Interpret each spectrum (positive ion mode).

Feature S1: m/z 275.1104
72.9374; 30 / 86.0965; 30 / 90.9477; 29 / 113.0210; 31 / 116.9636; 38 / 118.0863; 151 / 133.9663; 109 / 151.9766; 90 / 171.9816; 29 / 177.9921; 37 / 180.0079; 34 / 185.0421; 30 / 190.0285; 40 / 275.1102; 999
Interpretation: Fragments with one fitting formula: 118.0863 C5H12NO2+, 86.0965 C5H12N+. Possible markers: 86.0965 (leucine or isoleucine immonium). RT = 42 s

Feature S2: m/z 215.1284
71.0495; 999 = C4H7O+ / 81.0703; 53 = C6H9+ / 95.0857; 41 = C7H11+ / 107.0857; 41 = C8H11+ / 109.1012; 69 = C8H13+ / 133.1014; 164 = C10H13+ (loss of CH6O4) / 151.1121; 81 = C10H15O+ (loss of CH2O2 + H2O) / 215.1282; 210 = precursor
Interpretation: Ion C11H19O4+, likely [M+H]+ of C11H18O4; structure open. Estimated probability 0.77. RT = 445 s

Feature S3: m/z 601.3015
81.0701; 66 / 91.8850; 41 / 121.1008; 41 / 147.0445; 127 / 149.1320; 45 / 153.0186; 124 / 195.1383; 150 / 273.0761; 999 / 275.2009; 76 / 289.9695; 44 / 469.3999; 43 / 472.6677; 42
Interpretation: Formula candidates: C33H45O10+ (66% of fragment height). Top candidate: [M+H]+ of C33H44O10. Assuming C33H45O10+: assigned ions: 275.2009 C18H27O2+, 273.0761 C15H13O5+, 195.1383 C12H19O2+, 153.0186 C7H5O4+, 149.1320 C11H17+, 147.0445 C9H7O2+, 121.1008 C9H13+, 81.0701 C6H9+. RT = 467 s

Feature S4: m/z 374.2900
62.0606; 999 = C2H8NO+ / 67.0546; 56 = C5H7+ / 74.0968; 54 = C4H12N+ / 81.0701; 98 = C6H9+ / 93.0699; 115 = C7H9+ / 95.0857; 102 = C7H11+ / 99.0439; 72 = C5H7O2+ / 107.0489; 56 = C7H7O+ / 107.0858; 76 = C8H11+ / 135.1167; 58 = C10H15+ / 161.1321; 63 = C12H17+ / 165.0918; 51 = C10H13O2+ / 320.2584; 238 = C20H34NO2+ (loss of 3 H2O) / 333.2040; 57
Interpretation: Ion C20H40NO5+, likely [M+H]+ of C20H39NO5; structure open. Class: Organonitrogen compounds. Estimated probability 0.80. RT = 612 s

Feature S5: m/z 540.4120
57.0341; 999 = C3H5O+ / 59.0497; 330 = C3H7O+ / 81.0701; 59 = C6H9+ / 99.0806; 163 = C6H11O+ / 101.0962; 52 = C6H13O+ / 115.0755; 186 = C6H11O2+ / 117.0911; 77 = C6H13O2+ / 157.1226; 468 = C9H17O2+
Interpretation: Ion C27H58NO9+, likely [M+NH4]+ of C27H54O9; structure open. Estimated probability 0.90. RT = 635 s.
Chance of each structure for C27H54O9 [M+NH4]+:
C=CCOCC(C)OCC(C)OCC(C)OCC(C)OCC(C)OCC(C)OCC(C)OCC(C)O (in silico) 0.19
C=CCOC(C)COC(C)COC(C)COC(C)COC(C)COC(C)COC(C)COC(C)CO (in silico) 0.03
not listed 0.78

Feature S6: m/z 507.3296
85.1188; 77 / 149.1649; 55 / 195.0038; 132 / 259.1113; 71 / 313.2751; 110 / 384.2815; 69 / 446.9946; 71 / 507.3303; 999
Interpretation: Best ion formula, uncertain: C27H48NaO7+. Another ion of the same compound would help confirm this. RT = 684 s

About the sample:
Instrument: Q Exactive
Extract: methanol-water 1:1
Material: Burger
Method: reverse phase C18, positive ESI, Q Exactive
Data set: Burger ingredients common human diet
